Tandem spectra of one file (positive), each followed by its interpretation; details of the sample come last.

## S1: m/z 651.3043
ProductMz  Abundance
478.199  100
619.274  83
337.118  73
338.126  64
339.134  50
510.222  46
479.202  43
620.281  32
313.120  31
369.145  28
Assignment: Ion C34H43N4O9+, likely [M+H]+ of C34H42N4O9; structure open. Class: Tetrapyrroles and derivatives. Elutes at 257 s.
Chance of each structure for C34H42N4O9 [M+H]+: COC(=O)C1C(=O)c2c([nH]c(CC3NC(=O)C(C)=C3CCO)c2C)C1c1[nH]c(CC2NC(=O)C(CCO)=C2C)c(C)c1CCC(=O)O (in silico), p=0.17; none of these, p=0.83
Fragment ions: 313.120 C17H17N2O4+; 337.118 C19H17N2O4+; 338.126 C19H18N2O4+•; 339.134 C19H19N2O4+; 369.145 C20H21N2O5+; 510.222 C27H32N3O7+ (loss of C7H11NO2); 619.274 C33H39N4O8+ (loss of CH4O)

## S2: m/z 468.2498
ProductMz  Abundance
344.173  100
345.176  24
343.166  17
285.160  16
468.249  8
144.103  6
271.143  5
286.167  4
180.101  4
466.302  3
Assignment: Tentative composition C26H34N3O5+. Possibly formed in the source. Elutes at 262 s.
Fragment ions: 144.103 C7H14NO2+; 180.101 C10H14NO2+; 271.143 C16H19N2O2+ (loss of C10H15NO3); 285.160 C17H21N2O2+ (loss of C9H13NO3); 343.166 C19H23N2O4+ (loss of C7H11NO); 344.173 C19H24N2O4+•; 468.249 C26H34N3O5+ (precursor)

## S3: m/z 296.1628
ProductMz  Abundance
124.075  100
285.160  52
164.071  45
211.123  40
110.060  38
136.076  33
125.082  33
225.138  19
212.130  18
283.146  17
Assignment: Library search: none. No formula scored well. Small ions: 136.076 C8H10NO+, 125.082 C5H9N4+. Commonly read as 136.076 (tyrosine immonium), though other structures fit. Elutes at 274 s.

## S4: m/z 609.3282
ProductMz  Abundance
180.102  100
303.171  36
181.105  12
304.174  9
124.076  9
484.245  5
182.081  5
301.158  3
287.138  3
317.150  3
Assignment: Ion C33H45N4O7+, likely [M+H]+ of C33H44N4O7; structure open. Class: Tetrapyrroles and derivatives. Elutes at 295 s.
Chance of each structure for C33H44N4O7 [M+H]+: CCC1=C(C)C(Cc2[nH]c(Cc3[nH]c(CC4NC(=O)C(C)=C4CCO)c(C)c3CCC(=O)O)c(CCC(=O)O)c2C)NC1=O, p=0.30; CC=C1C(=O)NC(Cc2[nH]c(Cc3[nH]c(=CC4NC(=O)C(C)C4CC)c(=CO)c3CCC(=O)O)c(CCC(=O)O)c2C)C1C, p=0.04; CCC1C(=O)NC(Cc2[nH]c(Cc3[nH]c(C=C4NC(=O)C(C)C4CC)c(C)c3CCC(=O)O)c(CCC(=O)O)c2C)C1=CO, p=0.04; none of these, p=0.62
Fragment ions: 124.076 C7H10NO+; 180.102 C10H14NO2+; 182.081 C9H12NO3+; 303.171 C17H23N2O3+; 484.245 C26H34N3O6+ (loss of C7H11NO)

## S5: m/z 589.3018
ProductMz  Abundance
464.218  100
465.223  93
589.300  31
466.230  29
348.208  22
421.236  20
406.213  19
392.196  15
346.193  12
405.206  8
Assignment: Ion C33H41N4O6+, likely [M+H]+ of C33H40N4O6; structure open. Class: Tetrapyrroles and derivatives. Elutes at 303 s.
Chance of each structure for C33H40N4O6 [M+H]+: CC=C1C(=CC2=NC(=Cc3[nH]c(CC4NC(=O)C(CC)=C4C)c(C)c3CCC(=O)O)C(CCC(=O)O)=C2C)NC(=O)C1C (in silico), p=0.13; none of these, p=0.87
Fragment ions: 348.208 C22H26N3O+; 392.196 C23H26N3O3+ (loss of C10H15NO3); 405.206 C26H29O4+ (loss of C7H12N4O2); 406.213 C24H28N3O3+ (loss of C9H13NO3); 464.218 C26H30N3O5+ (loss of C7H11NO); 589.300 C33H41N4O6+ (precursor)

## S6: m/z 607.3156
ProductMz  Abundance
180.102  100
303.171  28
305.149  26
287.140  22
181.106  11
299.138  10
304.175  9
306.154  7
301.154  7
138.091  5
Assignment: Ion C33H43N4O7+, likely [M+H]+ of C33H42N4O7; structure open. Class: Tetrapyrroles and derivatives. Elutes at 306 s.
Fragment ions: 138.091 C8H12NO+; 180.102 C10H14NO2+; 287.140 C16H19N2O3+; 299.138 C17H19N2O3+; 301.154 C17H21N2O3+; 303.171 C17H23N2O3+; 305.149 C16H21N2O4+

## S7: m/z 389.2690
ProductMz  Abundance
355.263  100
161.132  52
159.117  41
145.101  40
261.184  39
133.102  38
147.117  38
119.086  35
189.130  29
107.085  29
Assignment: Composition C24H37O4+; not identified further. Class: Steroids and steroid derivatives. Elutes at 307 s.
Fragment ions: 107.085 C8H11+; 119.086 C9H11+; 133.102 C10H13+; 145.101 C11H13+; 147.117 C11H15+; 159.117 C12H15+; 161.132 C12H17+; 261.184 C17H25O2+ (loss of C7H12O2)

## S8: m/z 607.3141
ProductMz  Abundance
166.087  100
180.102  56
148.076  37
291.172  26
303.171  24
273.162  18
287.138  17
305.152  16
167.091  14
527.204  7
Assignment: Tentative composition C33H43N4O7+. Class: Tetrapyrroles and derivatives. Elutes at 312 s.
Fragment ions: 148.076 C9H10NO+; 166.087 C9H12NO2+; 180.102 C10H14NO2+; 287.138 C16H19N2O3+; 291.172 C16H23N2O3+; 303.171 C17H23N2O3+; 305.152 C19H19N3O+•

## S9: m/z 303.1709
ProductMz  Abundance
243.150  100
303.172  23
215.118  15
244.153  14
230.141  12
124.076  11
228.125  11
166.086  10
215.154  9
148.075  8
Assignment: Tentatively CCC1=C(C)C(=O)NC1=Cc1[nH]c(C)c(CCC(=O)O)c1C or a related isomer (C17H22N2O3, [M+H]+). Class: Tetrapyrroles and derivatives. Elutes at 315 s.
Chance of each structure for C17H22N2O3 [M+H]+: CCC1=C(C)C(=O)NC1=Cc1[nH]c(C)c(CCC(=O)O)c1C, p=0.10; CCC1=C(CC)C(=Cc2[nH]cc(CCC(=O)O)c2C)NC1=O, p=0.04; CCC1=C(C)C(=O)NC1=Cc1cc(C)c(CCCC(=O)O)[nH]1, p=0.03; none of these, p=0.83
Fragment ions: 124.076 C7H10NO+ (loss of C10H13NO2); 148.075 C9H10NO+ (loss of C8H13NO2); 166.086 C9H12NO2+ (loss of C8H11NO); 215.118 C13H15N2O+ (loss of C4H8O2); 215.154 C14H19N2+ (loss of C3H4O3); 228.125 C14H16N2O+•; 230.141 C14H18N2O+•; 243.150 C15H19N2O+ (loss of C2H4O2); 303.172 C17H23N2O3+ (precursor)

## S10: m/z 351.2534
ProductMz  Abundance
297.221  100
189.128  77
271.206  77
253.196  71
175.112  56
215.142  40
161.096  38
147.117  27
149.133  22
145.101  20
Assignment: [M+H]+ of C21H34O4; best candidate, uncertain: Pregnanetriolone, CC(O)C1(O)CCC2C3CCC4CC(O)CCC4(C)C3C(=O)CC21C. Elutes at 317 s.
Chance of each structure for C21H34O4 [M+H]+: Pregnanetriolone, CC(O)C1(O)CCC2C3CCC4CC(O)CCC4(C)C3C(=O)CC21C, p=0.52; CC(O)C1C(O)CC2C3CCC4CC(O)CCC4(C)C3C(=O)CC21C, p=0.11; CC(O)C1CCC2C3CCC4CC(O)CC(O)C4(C)C3C(=O)CC12C, p=0.04; none of these, p=0.33
Fragment ions: 145.101 C11H13+; 147.117 C11H15+; 149.133 C11H17+; 161.096 C11H13O+ (loss of C10H22O3); 175.112 C12H15O+ (loss of C9H20O3); 189.128 C13H17O+ (loss of C8H18O3); 253.196 C19H25+ (loss of C2H10O4); 271.206 C19H27O+ (loss of C2H8O3); 297.221 C21H29O+ (loss of 3 H2O)

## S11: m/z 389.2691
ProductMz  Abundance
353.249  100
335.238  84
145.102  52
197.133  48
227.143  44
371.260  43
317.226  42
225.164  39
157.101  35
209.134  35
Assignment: Tentatively 7-Ketodeoxycholic acid, CC(CCC(=O)O)C1CCC2C3C(=O)CC4CC(O)CCC4(C)C3CC(O)C12C or a related isomer (C24H38O5, [M+H-H2O]+). Class: Steroids and steroid derivatives. Elutes at 322 s.
Chance of each structure: 7-Ketodeoxycholic acid, CC(CCC(=O)O)C1CCC2C3C(=O)CC4CC(O)CCC4(C)C3CC(O)C12C as [M+H-H2O]+, p=0.22; CC(CCC(=O)O)C1CCC2C3=CCC4CC(O)CCC4(C)C3=CC(O)C21C as [M+H]+, p=0.04; none of these, p=0.74
Fragment ions: 145.102 C11H13+; 157.101 C12H13+; 197.133 C15H17+ (loss of C9H20O4); 225.164 C17H21+ (loss of C7H16O4); 227.143 C16H19O+ (loss of C8H18O3); 317.226 C24H29+ (loss of H8O4); 335.238 C24H31O+ (loss of 3 H2O); 353.249 C24H33O2+ (loss of 2 H2O)

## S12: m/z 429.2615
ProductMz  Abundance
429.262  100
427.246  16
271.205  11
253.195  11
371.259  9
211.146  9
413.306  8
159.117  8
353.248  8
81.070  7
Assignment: Tentative composition C24H38NaO5+. Elutes at 322 s.
Fragment ions: 81.070 C6H9+; 159.117 C12H15+; 253.195 C19H25+ (loss of C5H13NaO5); 271.205 C19H27O+ (loss of C5H11NaO4); 353.248 C24H33O2+ (loss of H5NaO3); 371.259 C24H35O3+ (loss of H3NaO2); 429.262 C24H38NaO5+ (precursor)

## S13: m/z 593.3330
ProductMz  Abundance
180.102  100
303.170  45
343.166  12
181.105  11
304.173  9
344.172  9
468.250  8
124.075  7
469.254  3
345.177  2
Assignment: [M+H]+ of C33H44N4O6; best candidate, uncertain: Urobilinogen, CCC1=C(C)C(Cc2[nH]c(Cc3[nH]c(CC4NC(=O)C(C)=C4CC)c(C)c3CCC(=O)O)c(CCC(=O)O)c2C)NC1=O. Elutes at 345 s.
Chance of each structure for C33H44N4O6 [M+H]+: Urobilinogen, CCC1=C(C)C(Cc2[nH]c(Cc3[nH]c(CC4NC(=O)C(C)=C4CC)c(C)c3CCC(=O)O)c(CCC(=O)O)c2C)NC1=O, p=0.65; CCC1=C(C)C(Cc2[nH]c(Cc3[nH]c(CC4NC(=O)C(CC)=C4C)c(C)c3CCC(=O)O)c(CCC(=O)O)c2C)NC1=O, p=0.06; none of these, p=0.29
Fragment ions: 124.075 C7H10NO+; 180.102 C10H14NO2+; 303.170 C17H23N2O3+; 343.166 C19H23N2O4+; 468.250 C26H34N3O5+ (loss of C7H11NO)

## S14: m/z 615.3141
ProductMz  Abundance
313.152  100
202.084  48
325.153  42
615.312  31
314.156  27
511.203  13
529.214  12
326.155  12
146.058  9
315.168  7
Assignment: [M+Na]+ of C33H44N4O6; best candidate, uncertain: Urobilinogen, CCC1=C(C)C(Cc2[nH]c(Cc3[nH]c(CC4NC(=O)C(C)=C4CC)c(C)c3CCC(=O)O)c(CCC(=O)O)c2C)NC1=O. Class: Tetrapyrroles and derivatives. Elutes at 345 s.
Chance of each structure for C33H44N4O6 [M+Na]+: Urobilinogen, CCC1=C(C)C(Cc2[nH]c(Cc3[nH]c(CC4NC(=O)C(C)=C4CC)c(C)c3CCC(=O)O)c(CCC(=O)O)c2C)NC1=O, p=0.54; CCC1=C(C)C(Cc2[nH]c(Cc3[nH]c(CC4NC(=O)C(CC)=C4C)c(C)c3CCC(=O)O)c(CCC(=O)O)c2C)NC1=O, p=0.16; none of these, p=0.30
Fragment ions: 146.058 C7H9NNaO+; 202.084 C10H13NNaO2+; 315.168 C16H24N2NaO3+; 325.153 C17H22N2NaO3+; 615.312 C33H44N4NaO6+ (precursor)

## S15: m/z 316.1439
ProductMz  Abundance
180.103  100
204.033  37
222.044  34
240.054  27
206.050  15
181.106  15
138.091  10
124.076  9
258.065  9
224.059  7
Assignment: Likely calcium adduct ion: CaC13H26NO5+. Elutes at 347 s.

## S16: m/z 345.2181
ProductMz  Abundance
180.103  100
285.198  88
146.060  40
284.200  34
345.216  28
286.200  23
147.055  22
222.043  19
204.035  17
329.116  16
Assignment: Ion C20H29N2O3+, likely [M+H]+ of C20H28N2O3; structure open. This scan alone may not settle the call. Elutes at 348 s.
Fragment ions: 146.060 C9H8NO+ (loss of C11H21NO2); 147.055 C8H7N2O+ (loss of C12H22O2); 180.103 C10H14NO2+ (loss of C10H15NO); 284.200 C19H26NO+ (loss of CH3NO2); 345.216 C20H29N2O3+ (precursor)

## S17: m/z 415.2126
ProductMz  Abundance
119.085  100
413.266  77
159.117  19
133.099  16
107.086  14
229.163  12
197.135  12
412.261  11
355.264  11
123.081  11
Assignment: Tentative composition C24H31O6+. Elutes at 374 s.
Chance of each structure for C24H32O7 [M+H-H2O]+: COCC(Cc1ccc(OC)c(OC)c1)C(COC)Cc1cc(OC)c2c(c1)OCO2, p=0.15; none of these, p=0.85
Fragment ions: 107.086 C8H11+; 119.085 C9H11+; 123.081 C8H11O+; 159.117 C12H15+

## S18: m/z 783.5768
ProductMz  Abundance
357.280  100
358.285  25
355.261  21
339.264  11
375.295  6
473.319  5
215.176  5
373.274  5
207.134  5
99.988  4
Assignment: Tentatively CC(CCC(=O)O)C1CCC2C3C(O)CC4CC(OC(=O)CCC(C)C5CCC6C7C(O)CC8CC(O)CCC8(C)C7CC(O)C56C)CCC4(C)C3CCC12C or a related isomer (C48H78O8, [M+H]+). This scan alone may not settle the call. Elutes at 389 s.
Chance of each structure for C48H78O8 [M+H]+: CC(CCC(=O)O)C1CCC2C3C(O)CC4CC(OC(=O)CCC(C)C5CCC6C7C(O)CC8CC(O)CCC8(C)C7CC(O)C56C)CCC4(C)C3CCC12C, p=0.28; CC(CCC(=O)OC1CCC2(C)C(C1)CC(O)C1C2CC(O)C2(C)C(C(C)CCC(=O)O)CCC12)C1CCC2C3CCC4CC(O)CCC4(C)C3CC(O)C12C, p=0.15; CC(CCC(=O)OC(=O)CCC(C)C1CCC2C3C(O)CC4CC(O)CCC4(C)C3CC(O)C12C)C1CCC2C3C(O)CC4CC(O)CCC4(C)C3CCC12C, p=0.11; CC(CCC(=O)OC1CCC2(C)C(C1)CC(O)C1C2CC(O)C2(C)C(C(C)CCC(=O)O)CCC12)C1CCC2C3C(O)CC4CC(O)CCC4(C)C3CCC12C, p=0.10; none of these, p=0.36
Fragment ions: 357.280 C24H37O2+; 373.274 C24H37O3+

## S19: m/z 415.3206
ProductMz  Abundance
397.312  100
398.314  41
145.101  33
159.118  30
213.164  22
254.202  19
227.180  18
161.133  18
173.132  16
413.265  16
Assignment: Composition C27H43O3+; not identified further. Class: Steroids and steroid derivatives. Elutes at 390 s.
Fragment ions: 145.101 C11H13+; 159.118 C12H15+; 161.133 C12H17+; 173.132 C13H17+; 213.164 C16H21+; 227.180 C17H23+ (loss of C10H20O3); 254.202 C19H26+•

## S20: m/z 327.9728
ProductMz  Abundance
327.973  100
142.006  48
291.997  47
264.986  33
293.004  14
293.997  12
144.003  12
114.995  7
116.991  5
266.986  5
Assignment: Ion C9H6Cl2F6NO+, likely [M+H]+ of C9H5Cl2F6NO; structure open. Elutes at 408 s.
Chance of each structure for C9H5Cl2F6NO [M+H]+: 2,5-dichloro-4-(1,1,2,3,3,3-hexafluoropropoxy)aniline, Nc1cc(Cl)c(OC(F)(F)C(F)C(F)(F)F)cc1Cl, p=0.48; Nc1c(Cl)cc(OC(F)(F)C(F)C(F)(F)F)cc1Cl (in silico), p=0.03; none of these, p=0.49
Fragment ions: 114.995 C5H4ClO+; 142.006 C6H5ClNO+ (loss of C3HClF6); 144.003 C3H5ClF2NO+ (loss of C6HClF4); 291.997 C9H5ClF6NO+ (loss of HCl); 293.004 C9H6ClF6NO+•; 327.973 C9H6Cl2F6NO+ (precursor)

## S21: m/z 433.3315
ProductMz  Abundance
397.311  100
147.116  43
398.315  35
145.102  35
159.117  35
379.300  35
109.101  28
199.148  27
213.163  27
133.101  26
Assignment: [M+H-H2O]+ of C27H46O5; probably trihydroxycholestanoic acid, CC(CCCC(C)C1CCC2C3C(O)CC4CC(O)CCC4(C)C3CC(O)C12C)C(=O)O or a near isomer. Class: Steroids and steroid derivatives. Elutes at 416 s.
Chance of each structure: trihydroxycholestanoic acid, CC(CCCC(C)C1CCC2C3C(O)CC4CC(O)CCC4(C)C3CC(O)C12C)C(=O)O as [M+H-H2O]+, p=0.13; 3beta,7alpha-Dihydroxy-5-cholestenoate, CC(CCCC(C)C1CCC2C3C(O)C=C4CC(O)CCC4(C)C3CCC12C)C(=O)O as [M+H]+, p=0.04; 3beta,4beta-dihydroxycholest-5-en-26-oate, CC(CCCC(C)C1CCC2C3CC=C4C(O)C(O)CCC4(C)C3CCC12C)C(=O)O as [M+H]+, p=0.04; none of these, p=0.79
Fragment ions: 109.101 C8H13+; 133.101 C10H13+; 145.102 C11H13+; 147.116 C11H15+; 159.117 C12H15+; 199.148 C15H19+; 213.163 C16H21+; 379.300 C27H39O+ (loss of 3 H2O); 397.311 C27H41O2+ (loss of 2 H2O)

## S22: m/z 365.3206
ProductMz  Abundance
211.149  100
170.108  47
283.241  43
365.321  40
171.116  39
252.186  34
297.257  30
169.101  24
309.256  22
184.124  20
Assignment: Tentative composition C27H41+. Elutes at 422 s.
Chance of each structure: Cc1cc2c(c3c1C(C(C)CCCC(C)C)CC3)CCC1CC(O)CCC21C as [M+H-H2O]+, p=0.09; Cc1c2c(cc3c1CCC1(C)C3CCC1C(C)CCCC(C)C)C=CCC2 as [M+H]+, p=0.05; none of these, p=0.86
Fragment ions: 169.101 C13H13+ (loss of C14H28); 184.124 C14H16+•; 211.149 C16H19+ (loss of C11H22); 283.241 C21H31+ (loss of C6H10); 297.257 C22H33+ (loss of C5H8); 365.321 C27H41+ (precursor)

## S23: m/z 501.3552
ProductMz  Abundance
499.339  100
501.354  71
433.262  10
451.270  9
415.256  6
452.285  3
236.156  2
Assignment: Composition C29H50NaO5+; not identified further. Another ion of the same compound would help confirm this. Elutes at 436 s.

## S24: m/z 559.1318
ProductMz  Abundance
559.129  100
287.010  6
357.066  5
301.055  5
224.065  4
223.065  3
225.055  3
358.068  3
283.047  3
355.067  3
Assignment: Likely siloxane background ion. This scan alone may not settle the call. Elutes at 521 s.

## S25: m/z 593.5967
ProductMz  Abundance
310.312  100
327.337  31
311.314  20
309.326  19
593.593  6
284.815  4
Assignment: [M+H]+ of C38H76N2O2; probably CCCCCCCCCCCCCCCCCC(=O)NCCNC(=O)CCCCCCCCCCCCCCCCC or a near isomer. Class: Fatty Acyls. Elutes at 562 s.
Chance of each structure for C38H76N2O2 [M+H]+: CCCCCCCCCCCCCCCCCC(=O)NCCNC(=O)CCCCCCCCCCCCCCCCC, p=0.75; none of these, p=0.25
Fragment ions: 309.326 C20H41N2+; 310.312 C20H40NO+; 327.337 C20H43N2O+; 593.593 C38H77N2O2+ (precursor)

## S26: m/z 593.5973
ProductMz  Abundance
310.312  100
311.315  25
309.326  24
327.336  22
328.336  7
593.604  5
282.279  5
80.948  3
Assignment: Tentative composition C38H77N2O2+. This spectrum alone may not be enough to confirm it. Elutes at 563 s.

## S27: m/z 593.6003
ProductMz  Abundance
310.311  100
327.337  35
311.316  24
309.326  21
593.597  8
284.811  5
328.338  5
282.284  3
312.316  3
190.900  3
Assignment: [M+H]+ of C38H76N2O2; probably CCCCCCCCCCCCCCCCCC(=O)NCCNC(=O)CCCCCCCCCCCCCCCCC or a near isomer. Class: Fatty Acyls. Elutes at 569 s.
Chance of each structure for C38H76N2O2 [M+H]+: CCCCCCCCCCCCCCCCCC(=O)NCCNC(=O)CCCCCCCCCCCCCCCCC, p=0.75; none of these, p=0.25
Fragment ions: 309.326 C20H41N2+; 310.311 C20H40NO+; 327.337 C20H43N2O+; 593.597 C38H77N2O2+ (precursor)

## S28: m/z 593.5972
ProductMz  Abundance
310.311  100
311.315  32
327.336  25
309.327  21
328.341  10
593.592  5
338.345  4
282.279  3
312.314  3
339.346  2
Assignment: [M+H]+ of C38H76N2O2; probably CCCCCCCCCCCCCCCCCC(=O)NCCNC(=O)CCCCCCCCCCCCCCCCC or a near isomer. Class: Fatty Acyls. Elutes at 570 s.
Chance of each structure for C38H76N2O2 [M+H]+: CCCCCCCCCCCCCCCCCC(=O)NCCNC(=O)CCCCCCCCCCCCCCCCC, p=0.75; none of these, p=0.25
Fragment ions: 309.327 C20H41N2+; 310.311 C20H40NO+; 327.336 C20H43N2O+; 593.592 C38H77N2O2+ (precursor)

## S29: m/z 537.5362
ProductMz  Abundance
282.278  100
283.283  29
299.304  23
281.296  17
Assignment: Tentatively N-[2-(hexadecanoylamino)ethyl]hexadecanamide, CCCCCCCCCCCCCCCC(=O)NCCNC(=O)CCCCCCCCCCCCCCC or a related isomer (C34H68N2O2, [M+H]+). Class: Fatty Acyls. Elutes at 570 s.
Chance of each structure for C34H68N2O2 [M+H]+: N-[2-(hexadecanoylamino)ethyl]hexadecanamide, CCCCCCCCCCCCCCCC(=O)NCCNC(=O)CCCCCCCCCCCCCCC, p=0.68; none of these, p=0.32
Fragment ions: 281.296 C18H37N2+; 282.278 C18H36NO+

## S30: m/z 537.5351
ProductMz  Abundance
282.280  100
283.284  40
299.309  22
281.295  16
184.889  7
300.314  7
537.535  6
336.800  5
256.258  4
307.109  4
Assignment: Tentatively N-[2-(hexadecanoylamino)ethyl]hexadecanamide, CCCCCCCCCCCCCCCC(=O)NCCNC(=O)CCCCCCCCCCCCCCC or a related isomer (C34H68N2O2, [M+H]+). Class: Fatty Acyls. This scan alone may not settle the call. Elutes at 575 s.
Chance of each structure for C34H68N2O2 [M+H]+: N-[2-(hexadecanoylamino)ethyl]hexadecanamide, CCCCCCCCCCCCCCCC(=O)NCCNC(=O)CCCCCCCCCCCCCCC, p=0.53; none of these, p=0.47
Fragment ions: 281.295 C18H37N2+; 282.280 C18H36NO+; 537.535 C34H69N2O2+ (precursor)

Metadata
Species: Acinonyx jubatus
Instrument: maXis
Treatment: diet change to new meat diet
Material: feces
Time: DAY 13
Health: healthy
Method: C18 positive ESI maXis
Title: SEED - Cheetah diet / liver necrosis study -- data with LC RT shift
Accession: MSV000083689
